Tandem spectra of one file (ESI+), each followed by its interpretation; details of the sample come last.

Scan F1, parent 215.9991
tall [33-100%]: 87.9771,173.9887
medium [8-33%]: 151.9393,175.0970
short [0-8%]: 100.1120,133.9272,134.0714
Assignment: Neutral losses: C2H2O to 173.9887. Eluted at 10.9 min.

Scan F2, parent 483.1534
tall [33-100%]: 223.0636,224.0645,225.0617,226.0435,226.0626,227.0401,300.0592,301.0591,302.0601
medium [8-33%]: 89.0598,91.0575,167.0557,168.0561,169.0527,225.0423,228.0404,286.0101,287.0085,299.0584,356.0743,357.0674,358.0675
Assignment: By mass alone: 89.0598 C4H9O2+. Eluted at 10.9 min.

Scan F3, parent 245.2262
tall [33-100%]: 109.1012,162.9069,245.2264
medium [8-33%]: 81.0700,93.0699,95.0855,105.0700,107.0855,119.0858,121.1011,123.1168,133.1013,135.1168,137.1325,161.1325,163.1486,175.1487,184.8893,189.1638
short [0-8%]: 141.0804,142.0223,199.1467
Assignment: The ion is C18H29+. Estimated probability 1.00. Eluted at 10.8 min.
Peaks: 245.2264 C18H29+ (precursor); 189.1638 C14H21+; 175.1487 C13H19+; 163.1486 C12H19+; 161.1325 C12H17+; 137.1325 C10H17+; 135.1168 C10H15+; 133.1013 C10H13+; 123.1168 C9H15+; 121.1011 C9H13+; 119.0858 C9H11+; 109.1012 C8H13+; 107.0855 C8H11+; 105.0700 C8H9+; 95.0855 C7H11+; 93.0699 C7H9+; 81.0700 C6H9+

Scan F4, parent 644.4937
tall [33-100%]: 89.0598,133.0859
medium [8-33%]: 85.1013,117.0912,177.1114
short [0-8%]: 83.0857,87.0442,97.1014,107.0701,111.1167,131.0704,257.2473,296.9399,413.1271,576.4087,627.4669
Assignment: [M+NH4]+ of C32H66O11; a weak lead is CCCCCCCCCCCCOCCOCCOCCOCCOCCOCCOCCOCCOCCOCCO or something close to it. Class: Organooxygen compounds. Estimated probability 0.67. Eluted at 10.9 min.
Peaks: 627.4669 C32H67O11+; 257.2473 C16H33O2+; 177.1114 C8H17O4+; 133.0859 C6H13O3+; 117.0912 C6H13O2+; 107.0701 C4H11O3+; 97.1014 C7H13+; 89.0598 C4H9O2+; 87.0442 C4H7O2+; 85.1013 C6H13+
Chance of each structure for C32H66O11 [M+NH4]+: 0.67 CCCCCCCCCCCCOCCOCCOCCOCCOCCOCCOCCOCCOCCOCCO; 0.03 CC(C)CC(C)CC(CC(C)C)OCCOCCOCCOCCOCCOCCOCCOCCOCCOCCO; 0.30 something else

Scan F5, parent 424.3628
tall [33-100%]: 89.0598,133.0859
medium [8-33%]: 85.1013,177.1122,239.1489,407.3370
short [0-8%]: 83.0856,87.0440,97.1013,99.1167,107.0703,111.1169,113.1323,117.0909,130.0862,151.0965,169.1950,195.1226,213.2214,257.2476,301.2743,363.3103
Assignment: Likely Laureth-5, CCCCCCCCCCCCOCCOCCOCCOCCOCCO or a close isomer (C22H46O6, [M+NH4]+). Estimated probability 0.82. Eluted at 10.9 min.
Peaks: 407.3370 C22H47O6+; 239.1489 C10H23O6+; 97.1013 C7H13+; 85.1013 C6H13+
Chance of each structure for C22H46O6 [M+NH4]+: 0.82 Laureth-5, CCCCCCCCCCCCOCCOCCOCCOCCOCCO; 0.18 something else

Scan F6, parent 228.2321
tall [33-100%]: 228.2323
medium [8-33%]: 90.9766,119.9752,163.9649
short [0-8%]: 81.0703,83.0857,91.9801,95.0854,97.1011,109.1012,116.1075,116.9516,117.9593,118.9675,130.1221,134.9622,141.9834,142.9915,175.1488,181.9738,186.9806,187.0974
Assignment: The ion is C14H30NO+. A better scan would help confirm this. Eluted at 10.8 min.

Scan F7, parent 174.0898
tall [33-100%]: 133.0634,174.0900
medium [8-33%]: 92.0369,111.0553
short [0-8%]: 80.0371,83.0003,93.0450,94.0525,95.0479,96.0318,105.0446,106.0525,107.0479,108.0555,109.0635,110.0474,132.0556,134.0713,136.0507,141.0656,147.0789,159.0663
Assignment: By mass alone: 132.0556 C7H6N3+. Eluted at 11.0 min.

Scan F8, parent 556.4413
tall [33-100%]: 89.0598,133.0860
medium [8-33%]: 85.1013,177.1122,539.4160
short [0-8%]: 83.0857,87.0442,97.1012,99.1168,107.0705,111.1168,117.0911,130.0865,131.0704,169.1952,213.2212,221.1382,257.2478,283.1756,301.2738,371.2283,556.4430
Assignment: [M+NH4]+ of C28H58O9; a weak lead is Octaethylene glycol monododecyl ether, CCCCCCCCCCCCOCCOCCOCCOCCOCCOCCOCCOCCO or something close to it. Estimated probability 0.58. Eluted at 10.9 min.
Peaks: 556.4430 C28H62NO9+ (precursor); 539.4160 C28H59O9+; 371.2283 C16H35O9+; 257.2478 C16H33O2+; 177.1122 C8H17O4+; 133.0860 C6H13O3+; 117.0911 C6H13O2+; 97.1012 C7H13+; 89.0598 C4H9O2+; 87.0442 C4H7O2+; 85.1013 C6H13+
Chance of each structure for C28H58O9 [M+NH4]+: 0.58 Octaethylene glycol monododecyl ether, CCCCCCCCCCCCOCCOCCOCCOCCOCCOCCOCCOCCO; 0.42 something else

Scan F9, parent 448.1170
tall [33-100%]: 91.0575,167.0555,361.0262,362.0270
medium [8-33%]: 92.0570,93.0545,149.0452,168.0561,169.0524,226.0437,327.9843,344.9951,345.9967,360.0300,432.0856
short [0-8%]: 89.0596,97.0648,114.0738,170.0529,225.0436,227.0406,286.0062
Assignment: Reads as metal adduct ion. Estimated probability 0.54. Eluted at 10.9 min.

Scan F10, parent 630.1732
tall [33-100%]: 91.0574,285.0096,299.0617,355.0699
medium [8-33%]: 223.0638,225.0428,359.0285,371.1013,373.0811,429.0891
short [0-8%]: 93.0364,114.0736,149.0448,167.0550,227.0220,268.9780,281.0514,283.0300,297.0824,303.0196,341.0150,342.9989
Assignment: Reads as siloxane background ion. Estimated probability 0.95. Eluted at 11.0 min.

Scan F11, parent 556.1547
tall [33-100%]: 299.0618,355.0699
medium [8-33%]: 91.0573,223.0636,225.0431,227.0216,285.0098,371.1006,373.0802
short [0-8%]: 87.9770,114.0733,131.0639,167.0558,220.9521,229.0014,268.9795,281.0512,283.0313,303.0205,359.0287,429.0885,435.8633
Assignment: Reads as siloxane background ion. Estimated probability 0.95. Eluted at 10.7 min.

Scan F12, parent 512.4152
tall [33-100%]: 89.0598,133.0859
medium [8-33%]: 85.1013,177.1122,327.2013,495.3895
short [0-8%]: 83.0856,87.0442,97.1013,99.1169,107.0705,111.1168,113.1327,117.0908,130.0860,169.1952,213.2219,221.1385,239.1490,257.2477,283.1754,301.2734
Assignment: Likely Dodecylheptaglycol, CCCCCCCCCCCCOCCOCCOCCOCCOCCOCCOCCO or a close isomer (C26H54O8, [M+NH4]+). Class: Organooxygen compounds. Estimated probability 0.70. Eluted at 10.9 min.
Peaks: 495.3895 C26H55O8+; 327.2013 C14H31O8+; 257.2477 C16H33O2+; 177.1122 C8H17O4+; 133.0859 C6H13O3+; 117.0908 C6H13O2+; 97.1013 C7H13+; 89.0598 C4H9O2+; 85.1013 C6H13+
Chance of each structure for C26H54O8 [M+NH4]+: 0.70 Dodecylheptaglycol, CCCCCCCCCCCCOCCOCCOCCOCCOCCOCCOCCO; 0.30 something else

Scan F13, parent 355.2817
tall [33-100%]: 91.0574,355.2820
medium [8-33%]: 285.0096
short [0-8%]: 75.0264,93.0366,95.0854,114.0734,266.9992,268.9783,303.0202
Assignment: The ion is C19H40NaO4+. Another ion of the same compound would help confirm this. Eluted at 10.9 min.

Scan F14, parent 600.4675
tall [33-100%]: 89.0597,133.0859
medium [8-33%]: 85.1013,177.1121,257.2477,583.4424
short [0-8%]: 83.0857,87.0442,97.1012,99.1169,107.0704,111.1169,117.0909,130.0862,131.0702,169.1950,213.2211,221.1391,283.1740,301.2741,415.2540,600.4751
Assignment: [M+NH4]+ of C30H62O10; a weak lead is CCCCCCCCCCOCC(C)OCC(C)OCCOCCOCCOCCOCCOCCOCCO or something close to it. Estimated probability 0.50. Eluted at 10.9 min.
Peaks: 600.4751 C30H66NO10+ (precursor); 583.4424 C30H63O10+; 301.2741 C18H37O3+; 257.2477 C16H33O2+; 177.1121 C8H17O4+; 133.0859 C6H13O3+; 117.0909 C6H13O2+; 97.1012 C7H13+; 89.0597 C4H9O2+; 87.0442 C4H7O2+; 85.1013 C6H13+
Chance of each structure for C30H62O10 [M+NH4]+: 0.50 CCCCCCCCCCOCC(C)OCC(C)OCCOCCOCCOCCOCCOCCOCCO; 0.03 Polidocanol, CCCCCCCCCCCCOCCOCCOCCOCCOCCOCCOCCOCCOCCO; 0.47 something else

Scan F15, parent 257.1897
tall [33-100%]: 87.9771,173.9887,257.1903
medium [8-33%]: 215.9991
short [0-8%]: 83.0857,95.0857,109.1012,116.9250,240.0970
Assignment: The ion is C18H25O+. A better scan would help confirm this. Some main peaks are unassigned, so the spectrum may be mixed. Eluted at 10.8 min.

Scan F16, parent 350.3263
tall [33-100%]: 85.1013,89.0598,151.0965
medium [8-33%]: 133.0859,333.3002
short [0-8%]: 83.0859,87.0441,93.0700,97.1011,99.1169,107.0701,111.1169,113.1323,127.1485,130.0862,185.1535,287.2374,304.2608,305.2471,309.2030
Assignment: [M+NH4]+ of C19H40O4; a weak lead is 2-[2-(2-tridecoxyethoxy)ethoxy]ethanol, CCCCCCCCCCCCCOCCOCCOCCO or something close to it. Estimated probability 0.57. Eluted at 10.9 min.
Peaks: 333.3002 C19H41O4+; 151.0965 C6H15O4+; 107.0701 C4H11O3+; 99.1169 C7H15+; 85.1013 C6H13+
Chance of each structure for C19H40O4 [M+NH4]+: 0.57 2-[2-(2-tridecoxyethoxy)ethoxy]ethanol, CCCCCCCCCCCCCOCCOCCOCCO; 0.43 something else

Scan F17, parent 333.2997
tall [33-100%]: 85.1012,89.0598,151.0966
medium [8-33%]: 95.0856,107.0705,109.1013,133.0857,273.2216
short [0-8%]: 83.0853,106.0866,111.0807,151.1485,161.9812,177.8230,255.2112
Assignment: [M+H]+ of C19H40O4; a weak lead is 2-[2-(2-tridecoxyethoxy)ethoxy]ethanol, CCCCCCCCCCCCCOCCOCCOCCO or something close to it. Class: Organooxygen compounds. Estimated probability 0.60. Eluted at 11.0 min.
Peaks: 151.1485 C11H19+; 151.0966 C6H15O4+; 111.0807 C7H11O+; 109.1013 C8H13+; 107.0705 C4H11O3+; 95.0856 C7H11+; 85.1012 C6H13+; 83.0853 C6H11+
Chance of each structure for C19H40O4 [M+H]+: 0.60 2-[2-(2-tridecoxyethoxy)ethoxy]ethanol, CCCCCCCCCCCCCOCCOCCOCCO; 0.04 2-[2-[2-(11-methyldodecoxy)ethoxy]ethoxy]ethanol, CC(C)CCCCCCCCCCOCCOCCOCCO; 0.36 something else

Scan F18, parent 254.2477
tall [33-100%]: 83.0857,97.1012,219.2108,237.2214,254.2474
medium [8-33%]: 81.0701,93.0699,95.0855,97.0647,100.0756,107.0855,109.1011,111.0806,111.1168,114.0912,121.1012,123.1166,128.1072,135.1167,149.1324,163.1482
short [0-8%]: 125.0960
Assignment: Likely formula C16H31NO ([M+H]+, ion C16H32NO+). Estimated probability 0.74. Eluted at 10.8 min.
Peaks: 254.2474 C16H32NO+ (precursor); 237.2214 C16H29O+; 219.2108 C16H27+; 135.1167 C10H15+; 128.1072 C7H14NO+; 125.0960 C8H13O+; 123.1166 C9H15+; 121.1012 C9H13+; 114.0912 C6H12NO+; 111.1168 C8H15+; 111.0806 C7H11O+; 109.1011 C8H13+; 107.0855 C8H11+; 100.0756 C5H10NO+; 97.1012 C7H13+; 97.0647 C6H9O+; 95.0855 C7H11+; 93.0699 C7H9+; 83.0857 C6H11+; 81.0701 C6H9+

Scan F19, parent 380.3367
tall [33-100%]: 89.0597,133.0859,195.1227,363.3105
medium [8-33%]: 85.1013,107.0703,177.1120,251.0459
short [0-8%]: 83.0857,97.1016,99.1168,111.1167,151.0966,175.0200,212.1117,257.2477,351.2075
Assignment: Likely 3,6,9,12-Tetraoxatetracosan-1-ol, CCCCCCCCCCCCOCCOCCOCCOCCO or a close isomer (C20H42O5, [M+NH4]+). Class: Organooxygen compounds. Estimated probability 0.83. Eluted at 10.9 min.
Peaks: 363.3105 C20H43O5+; 195.1227 C8H19O5+; 151.0966 C6H15O4+; 107.0703 C4H11O3+; 85.1013 C6H13+
Chance of each structure for C20H42O5 [M+NH4]+: 0.83 3,6,9,12-Tetraoxatetracosan-1-ol, CCCCCCCCCCCCOCCOCCOCCOCCO; 0.06 2-[2-[2-[2-(3-methylundecoxy)ethoxy]ethoxy]ethoxy]ethanol, CCCCCCCCC(C)CCOCCOCCOCCOCCO; 0.11 something else

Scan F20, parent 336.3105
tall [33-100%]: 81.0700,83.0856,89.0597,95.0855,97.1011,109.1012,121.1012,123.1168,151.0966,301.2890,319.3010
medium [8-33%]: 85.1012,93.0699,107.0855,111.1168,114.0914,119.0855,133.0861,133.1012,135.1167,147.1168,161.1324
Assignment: Likely Triethylene Glycol Monododecyl Ether, CCCCCCCCCCCCOCCOCCOCCO or a close isomer (C18H38O4, [M+NH4]+). Estimated probability 0.76. Eluted at 11.0 min.
Peaks: 161.1324 C12H17+; 151.0966 C6H15O4+; 147.1168 C11H15+; 135.1167 C10H15+; 133.1012 C10H13+; 123.1168 C9H15+; 121.1012 C9H13+; 119.0855 C9H11+; 111.1168 C8H15+; 109.1012 C8H13+; 107.0855 C8H11+; 97.1011 C7H13+; 95.0855 C7H11+; 93.0699 C7H9+; 85.1012 C6H13+; 83.0856 C6H11+; 81.0700 C6H9+
Chance of each structure for C18H38O4 [M+NH4]+: 0.76 Triethylene Glycol Monododecyl Ether, CCCCCCCCCCCCOCCOCCOCCO; 0.03 2-[2-[2-(3-methylundecoxy)ethoxy]ethoxy]ethanol, CCCCCCCCC(C)CCOCCOCCOCCO; 0.21 something else

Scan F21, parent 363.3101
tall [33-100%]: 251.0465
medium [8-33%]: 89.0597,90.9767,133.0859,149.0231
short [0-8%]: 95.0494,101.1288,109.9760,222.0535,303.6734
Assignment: The ion is C20H43O5+. A better scan would help confirm this. Eluted at 11.0 min.

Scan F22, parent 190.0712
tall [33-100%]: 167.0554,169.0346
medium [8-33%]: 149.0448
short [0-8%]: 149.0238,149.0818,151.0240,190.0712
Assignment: Reads as siloxane background ion. Estimated probability 0.95. Eluted at 10.9 min.

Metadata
Source given for the study: environmental samples
MS platform: Q Exactive
Study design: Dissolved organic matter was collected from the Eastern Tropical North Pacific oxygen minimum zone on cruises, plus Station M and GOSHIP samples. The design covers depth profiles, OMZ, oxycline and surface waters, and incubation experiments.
Sample: extract: solid phase extraction (PPL), methanol; setting: oxycline; method: C18 reverse phase, Q Exactive, positive ESI; material: dissolved organic matter from seawater (PPL extract)
Title: Lab ETNP 2017 and 2018
Keywords: DOM, marine metabolomes
